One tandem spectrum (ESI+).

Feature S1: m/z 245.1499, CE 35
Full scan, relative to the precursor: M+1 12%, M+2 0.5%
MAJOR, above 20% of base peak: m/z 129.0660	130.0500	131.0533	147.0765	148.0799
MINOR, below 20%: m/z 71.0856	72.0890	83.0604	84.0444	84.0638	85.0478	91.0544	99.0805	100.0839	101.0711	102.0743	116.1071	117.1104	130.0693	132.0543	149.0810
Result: Likely hexanoylglutamine, CCCCCC(=O)NC(CCC(N)=O)C(=O)O or a close isomer (C11H20N2O4, [M+H]+). Class: Carboxylic acids and derivatives. Elutes at 5.8 min.
Assigned peaks: 71.0856 C5H11+ | 83.0604 C4H7N2+ | 84.0444 C4H6NO+ | 99.0805 C6H11O+ | 101.0711 C4H9N2O+ | 116.1071 C6H14NO+ | 129.0660 C5H9N2O2+ | 130.0500 C5H8NO3+ | 147.0765 C5H11N2O3+ loss of C6H10O
Possible structures for C11H20N2O4 [M+H]+ (probability): hexanoylglutamine, CCCCCC(=O)NC(CCC(N)=O)C(=O)O 0.36 | not listed 0.64

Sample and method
Mass spectrometer: Thermo Orbitrap Exploris 480
Preparation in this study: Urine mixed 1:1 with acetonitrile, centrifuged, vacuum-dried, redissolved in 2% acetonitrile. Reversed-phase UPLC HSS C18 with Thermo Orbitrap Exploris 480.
Sample: run type: pooled QC; material: Urine; chromatography: Reversed phase; ACQUITY UPLC HSS C18 (100 x 2.1mm,1.8um); sample source: Solvent Mixture
Dataset: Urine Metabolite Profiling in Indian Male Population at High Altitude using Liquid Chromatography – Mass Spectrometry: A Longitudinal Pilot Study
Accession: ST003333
